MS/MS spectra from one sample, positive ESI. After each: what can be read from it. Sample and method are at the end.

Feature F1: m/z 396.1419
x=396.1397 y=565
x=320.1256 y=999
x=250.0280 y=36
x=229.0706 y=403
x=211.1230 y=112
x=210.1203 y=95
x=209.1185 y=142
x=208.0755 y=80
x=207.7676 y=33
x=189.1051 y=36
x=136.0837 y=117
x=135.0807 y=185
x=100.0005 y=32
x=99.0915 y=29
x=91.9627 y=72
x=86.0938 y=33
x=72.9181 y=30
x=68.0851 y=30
C20H23NNaO6+; most likely C20H23NO6 as [M+Na]+. No structure assigned. Another ion of the same compound would help confirm this. Elutes at 2.4 min.
Assigned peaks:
- m/z 135.0807 C9H11O+
- m/z 208.0755 C14H10NO+
- m/z 209.1185 C12H17O3+
- m/z 229.0706 C10H13O6+
- m/z 320.1256 C18H19NNaO3+
- m/z 396.1397 precursor

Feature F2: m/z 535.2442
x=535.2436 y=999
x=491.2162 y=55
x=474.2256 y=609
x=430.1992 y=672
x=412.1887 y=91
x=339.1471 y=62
Tentative formulas, best first: C30H35N2O7+, score 0.16. Elutes at 2.8 min.

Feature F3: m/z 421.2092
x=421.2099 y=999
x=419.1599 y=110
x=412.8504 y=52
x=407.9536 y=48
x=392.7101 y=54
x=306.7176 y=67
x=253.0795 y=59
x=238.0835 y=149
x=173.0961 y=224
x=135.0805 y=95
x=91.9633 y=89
Tentative composition C23H30N2NaO4+. Another ion of the same compound would help confirm this. Elutes at 2.4 min.

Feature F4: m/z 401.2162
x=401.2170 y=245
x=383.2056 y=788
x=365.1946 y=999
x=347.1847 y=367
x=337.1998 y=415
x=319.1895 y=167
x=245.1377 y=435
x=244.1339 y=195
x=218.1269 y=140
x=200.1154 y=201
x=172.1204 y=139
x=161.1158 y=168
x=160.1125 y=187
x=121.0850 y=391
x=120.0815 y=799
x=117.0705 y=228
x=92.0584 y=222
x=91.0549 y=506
Losses from the precursor: H2O to 383.2056, 2 H2O to 365.1946, 3 H2O to 347.1847, CH2O2 + H2O to 337.1998. Small ions: 160.1125 C11H14N+, 120.0815 C8H10N+, 117.0705 C9H9+, 91.0549 C7H7+. Possible markers: 120.0815 (phenylalanine immonium), 91.0549 (benzyl or tropylium). Tentative formulas, best first: C19H30N4NaO4+, score 0.09. Elutes at 2.8 min.

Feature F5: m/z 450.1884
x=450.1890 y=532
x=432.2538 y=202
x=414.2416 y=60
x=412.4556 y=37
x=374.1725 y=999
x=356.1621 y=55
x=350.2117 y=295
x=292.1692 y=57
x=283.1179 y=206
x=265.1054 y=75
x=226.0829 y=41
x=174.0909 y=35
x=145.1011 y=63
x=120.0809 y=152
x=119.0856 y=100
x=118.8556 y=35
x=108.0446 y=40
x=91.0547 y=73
C24H29NNaO6+; most likely C24H29NO6 as [M+Na]+. No structure assigned. Another ion of the same compound would help confirm this. Elutes at 3.2 min.
Assigned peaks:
- m/z 91.0547 C7H7+
- m/z 119.0856 C9H11+
- m/z 120.0809 C8H10N+
- m/z 145.1011 C11H13+
- m/z 226.0829 C12H13NNaO2+
- m/z 265.1054 C12H18NaO5+
- m/z 283.1179 C14H19O6+
- m/z 292.1692 C20H22NO+
- m/z 356.1621 C22H23NNaO2+
- m/z 374.1725 C22H25NNaO3+
- m/z 450.1890 precursor

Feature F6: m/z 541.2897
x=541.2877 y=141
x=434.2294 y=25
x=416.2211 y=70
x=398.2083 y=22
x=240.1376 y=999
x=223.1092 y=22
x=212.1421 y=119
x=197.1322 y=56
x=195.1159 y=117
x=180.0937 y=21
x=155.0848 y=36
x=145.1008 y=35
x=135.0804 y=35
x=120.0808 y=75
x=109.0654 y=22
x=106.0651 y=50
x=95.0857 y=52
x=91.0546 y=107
Tentative composition C30H41N2O7+. Elutes at 3.2 min.
Chance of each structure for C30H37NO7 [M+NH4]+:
- 19,20-Epoxycytochalasin Q, CC(=O)OC1C2OC2C(C)(O)C(=O)C(C)CC=CC2C3OC3(C)C(C)C3C(Cc4ccccc4)NC(=O)C213, p=7%
- 19,20-Epoxycytochalasin D, C=C1C(C)C2C(Cc3ccccc3)NC(=O)C23C(C=CCC(C)C(=O)C(C)(O)C2OC2C3OC(C)=O)C1O, p=4%
- something else, p=89%
Assigned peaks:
- m/z 91.0546 C7H7+
- m/z 95.0857 C7H11+
- m/z 106.0651 C7H8N+
- m/z 120.0808 C8H10N+
- m/z 197.1322 C15H17+
- m/z 240.1376 C16H18NO+
- m/z 416.2211 C27H30NO3+
- m/z 541.2877 precursor

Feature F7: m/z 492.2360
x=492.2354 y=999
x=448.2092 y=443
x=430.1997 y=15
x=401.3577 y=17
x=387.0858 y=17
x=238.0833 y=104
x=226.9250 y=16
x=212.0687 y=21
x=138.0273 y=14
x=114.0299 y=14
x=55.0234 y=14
C27H35NNaO6+; most likely C27H35NO6 as [M+Na]+. No structure assigned. Another ion of the same compound would help confirm this. Elutes at 3.0 min.
Assigned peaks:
- m/z 212.0687 C11H11NNaO2+
- m/z 238.0833 C13H13NNaO2+
- m/z 448.2092 C25H31NNaO5+
- m/z 492.2354 precursor

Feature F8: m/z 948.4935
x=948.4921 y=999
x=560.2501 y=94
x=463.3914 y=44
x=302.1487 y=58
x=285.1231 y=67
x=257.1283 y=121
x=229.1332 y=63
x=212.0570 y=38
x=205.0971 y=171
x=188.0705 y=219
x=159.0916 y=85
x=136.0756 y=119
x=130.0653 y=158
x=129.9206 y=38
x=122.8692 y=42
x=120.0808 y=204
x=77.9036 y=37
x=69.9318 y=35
C47H75NNaO17+; most likely C47H75NO17 as [M+Na]+. No structure assigned. Another ion of the same compound would help confirm this. Elutes at 2.4 min.
Assigned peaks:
- m/z 120.0808 C8H10N+
- m/z 130.0653 C9H8N+
- m/z 136.0756 C8H10NO+
- m/z 188.0705 C11H10NO2+
- m/z 302.1487 C16H23NaO4+•
- m/z 463.3914 C31H52NaO+
- m/z 948.4921 precursor

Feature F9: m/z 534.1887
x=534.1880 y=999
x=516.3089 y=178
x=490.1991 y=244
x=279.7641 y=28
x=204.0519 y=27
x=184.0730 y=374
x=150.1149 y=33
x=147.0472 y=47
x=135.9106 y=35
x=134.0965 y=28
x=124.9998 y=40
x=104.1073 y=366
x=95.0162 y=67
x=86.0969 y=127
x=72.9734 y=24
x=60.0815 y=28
Losses from the precursor: CO2 to 490.1991. Small ions: 134.0965 C9H12N+, 104.1073 C5H14NO+, 86.0969 C5H12N+, 60.0815 C3H10N+. Possible markers: 104.1073 (choline). Elutes at 3.2 min.

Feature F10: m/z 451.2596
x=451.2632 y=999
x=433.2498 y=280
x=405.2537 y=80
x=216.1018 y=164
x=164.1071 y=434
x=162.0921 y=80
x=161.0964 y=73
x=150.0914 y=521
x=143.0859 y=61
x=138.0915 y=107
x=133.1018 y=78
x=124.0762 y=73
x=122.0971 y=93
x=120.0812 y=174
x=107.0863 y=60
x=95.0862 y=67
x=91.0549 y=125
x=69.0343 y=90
Losses from the precursor: H2O to 433.2498, CH2O2 to 405.2537. Tentative formulas, best first: C27H35N2O4+, score 0.89. The first would be C27H34N2O4 as [M+H]+. If C27H35N2O4+: assigned ions: 433.2498 C27H33N2O3+, 405.2537 C26H33N2O2+, 216.1018 C13H14NO2+, 164.1071 C10H14NO+, 162.0921 C10H12NO+, 161.0964 C11H13O+, 150.0914 C9H12NO+, 143.0859 C11H11+, 138.0915 C8H12NO+, 133.1018 C10H13+, 124.0762 C7H10NO+, 122.0971 C8H12N+, 120.0812 C8H10N+, 107.0863 C8H11+, 95.0862 C7H11+, 91.0549 C7H7+, 69.0343 C4H5O+. Elutes at 2.8 min.

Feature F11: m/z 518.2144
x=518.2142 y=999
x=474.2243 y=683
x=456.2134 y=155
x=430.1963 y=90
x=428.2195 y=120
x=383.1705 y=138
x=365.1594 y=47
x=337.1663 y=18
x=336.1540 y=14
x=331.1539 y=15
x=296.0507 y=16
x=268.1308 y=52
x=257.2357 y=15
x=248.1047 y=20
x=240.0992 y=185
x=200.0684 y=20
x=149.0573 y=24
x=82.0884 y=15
C28H33NNaO7+; most likely C28H33NO7 as [M+Na]+. No structure assigned. Elutes at 2.9 min.
Chance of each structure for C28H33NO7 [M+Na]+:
- Cytochalasine, CC1CC=CC2C3OC3(C)C(C)C3C(Cc4ccccc4)NC(=O)C23OC(=O)OC=CC(C)(O)C1=O, p=30%
- CC1=C2C(Cc3ccccc3)NC(=O)C23OC(=O)OC=CC(C)(O)C(=O)C(C)CC=CC3C(O)C1C, p=24%
- something else, p=46%
Assigned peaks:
- m/z 240.0992 C13H15NNaO2+
- m/z 268.1308 C15H19NNaO2+
- m/z 365.1594 C19H25O7+
- m/z 383.1705 C20H26NNaO5+•
- m/z 428.2195 C26H31NNaO3+
- m/z 456.2134 C27H31NNaO4+
- m/z 474.2243 C27H33NNaO5+
- m/z 518.2142 precursor

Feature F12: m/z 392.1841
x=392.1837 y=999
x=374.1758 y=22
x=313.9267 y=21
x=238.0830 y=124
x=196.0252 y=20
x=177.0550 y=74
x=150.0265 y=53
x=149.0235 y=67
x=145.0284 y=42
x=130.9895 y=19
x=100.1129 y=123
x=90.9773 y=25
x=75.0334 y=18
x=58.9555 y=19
Tentative composition C22H27NNaO4+. This scan alone may not settle the call. Elutes at 2.6 min.
Assigned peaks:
- m/z 100.1129 C6H14N+
- m/z 145.0284 C9H5O2+
- m/z 149.0235 C8H5O3+
- m/z 177.0550 C10H9O3+
- m/z 238.0830 C13H13NNaO2+
- m/z 392.1837 precursor

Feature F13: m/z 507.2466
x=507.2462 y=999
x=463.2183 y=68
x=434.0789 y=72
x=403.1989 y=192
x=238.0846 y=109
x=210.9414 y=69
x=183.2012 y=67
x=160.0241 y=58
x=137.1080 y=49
C27H36N2NaO6+; most likely C27H36N2O6 as [M+Na]+. No structure assigned. Another ion of the same compound would help confirm this. Elutes at 2.4 min.
Assigned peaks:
- m/z 137.1080 C8H13N2+
- m/z 160.0241 C5H6NO5+
- m/z 238.0846 C13H13NNaO2+
- m/z 403.1989 C23H28N2NaO3+
- m/z 507.2462 precursor

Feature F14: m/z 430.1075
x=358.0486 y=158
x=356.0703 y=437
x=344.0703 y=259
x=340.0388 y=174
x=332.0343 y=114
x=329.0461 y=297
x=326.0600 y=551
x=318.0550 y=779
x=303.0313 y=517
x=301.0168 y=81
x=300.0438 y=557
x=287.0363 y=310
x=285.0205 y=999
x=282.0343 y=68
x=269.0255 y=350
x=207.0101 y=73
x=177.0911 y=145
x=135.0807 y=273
Small ions: 135.0807 C9H11O+. Tentative formulas, best first: C20H20N3O6S+, score 0.19. Elutes at 2.4 min.

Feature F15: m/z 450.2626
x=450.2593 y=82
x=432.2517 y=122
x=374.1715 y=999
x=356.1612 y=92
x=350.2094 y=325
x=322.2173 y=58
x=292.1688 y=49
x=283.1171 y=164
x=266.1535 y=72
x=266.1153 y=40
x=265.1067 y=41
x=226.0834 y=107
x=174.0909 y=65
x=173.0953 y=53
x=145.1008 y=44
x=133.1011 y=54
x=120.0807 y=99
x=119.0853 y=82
Ion formula C28H36NO4+; adduct and structure open. This scan alone may not settle the call. Much of the strong signal is not assigned to this ion. Elutes at 3.2 min.

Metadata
Mass spectrometer: Orbitrap
Run type: pooled QC
